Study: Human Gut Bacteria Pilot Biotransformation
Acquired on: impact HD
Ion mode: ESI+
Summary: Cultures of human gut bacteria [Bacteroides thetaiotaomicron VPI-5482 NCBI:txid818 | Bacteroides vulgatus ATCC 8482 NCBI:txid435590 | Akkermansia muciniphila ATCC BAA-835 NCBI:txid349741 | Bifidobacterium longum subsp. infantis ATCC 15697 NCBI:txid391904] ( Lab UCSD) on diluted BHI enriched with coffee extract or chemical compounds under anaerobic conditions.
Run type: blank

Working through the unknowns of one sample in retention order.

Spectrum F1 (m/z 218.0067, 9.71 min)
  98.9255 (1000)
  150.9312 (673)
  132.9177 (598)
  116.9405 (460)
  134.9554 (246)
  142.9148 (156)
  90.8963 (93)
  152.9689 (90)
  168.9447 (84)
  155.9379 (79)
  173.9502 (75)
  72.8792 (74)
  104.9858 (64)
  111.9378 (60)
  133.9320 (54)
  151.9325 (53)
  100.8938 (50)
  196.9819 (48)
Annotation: Reads as inorganic or metal-containing ion.

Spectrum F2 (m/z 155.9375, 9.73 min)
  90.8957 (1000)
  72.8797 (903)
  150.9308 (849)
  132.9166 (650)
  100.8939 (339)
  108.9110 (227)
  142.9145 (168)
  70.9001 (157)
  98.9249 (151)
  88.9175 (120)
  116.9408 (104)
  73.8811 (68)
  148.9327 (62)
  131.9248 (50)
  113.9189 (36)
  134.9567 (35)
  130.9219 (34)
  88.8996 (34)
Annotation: Reads as inorganic or metal-containing ion.

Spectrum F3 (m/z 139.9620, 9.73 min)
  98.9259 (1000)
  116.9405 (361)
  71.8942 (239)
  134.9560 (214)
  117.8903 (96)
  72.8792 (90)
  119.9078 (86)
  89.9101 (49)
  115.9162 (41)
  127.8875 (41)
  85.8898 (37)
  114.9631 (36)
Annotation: Reads as inorganic or metal-containing ion.

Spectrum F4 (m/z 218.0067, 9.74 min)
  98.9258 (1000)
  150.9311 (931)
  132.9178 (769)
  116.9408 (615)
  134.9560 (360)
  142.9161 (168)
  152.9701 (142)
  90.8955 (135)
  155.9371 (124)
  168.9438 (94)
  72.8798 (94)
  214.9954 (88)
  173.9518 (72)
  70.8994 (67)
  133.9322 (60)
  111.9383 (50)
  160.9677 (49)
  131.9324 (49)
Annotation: Reads as inorganic or metal-containing ion.

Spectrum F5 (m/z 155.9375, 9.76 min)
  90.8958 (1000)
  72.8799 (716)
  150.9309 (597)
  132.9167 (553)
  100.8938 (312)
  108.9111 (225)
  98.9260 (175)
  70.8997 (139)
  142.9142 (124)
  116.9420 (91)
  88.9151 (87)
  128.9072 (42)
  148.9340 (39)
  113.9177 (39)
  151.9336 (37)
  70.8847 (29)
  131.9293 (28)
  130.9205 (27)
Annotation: Reads as inorganic or metal-containing ion.

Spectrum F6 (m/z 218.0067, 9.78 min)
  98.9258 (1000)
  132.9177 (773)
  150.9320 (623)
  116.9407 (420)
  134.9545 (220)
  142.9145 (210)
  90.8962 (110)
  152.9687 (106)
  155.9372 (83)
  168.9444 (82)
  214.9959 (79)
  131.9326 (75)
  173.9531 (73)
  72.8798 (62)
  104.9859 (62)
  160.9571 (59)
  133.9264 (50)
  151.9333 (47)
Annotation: Reads as inorganic or metal-containing ion.

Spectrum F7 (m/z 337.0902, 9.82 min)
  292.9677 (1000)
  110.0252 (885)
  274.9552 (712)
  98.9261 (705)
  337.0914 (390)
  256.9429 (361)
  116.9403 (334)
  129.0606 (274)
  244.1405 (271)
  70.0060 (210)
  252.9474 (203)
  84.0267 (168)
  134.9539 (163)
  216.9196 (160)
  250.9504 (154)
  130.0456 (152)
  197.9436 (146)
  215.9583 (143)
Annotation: Unknown.

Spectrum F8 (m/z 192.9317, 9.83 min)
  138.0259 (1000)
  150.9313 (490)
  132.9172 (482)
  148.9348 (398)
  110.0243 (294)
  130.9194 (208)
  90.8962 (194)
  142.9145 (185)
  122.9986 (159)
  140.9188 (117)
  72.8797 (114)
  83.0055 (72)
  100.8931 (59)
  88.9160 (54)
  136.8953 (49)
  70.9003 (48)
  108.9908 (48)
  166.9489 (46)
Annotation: Reads as inorganic or metal-containing ion.
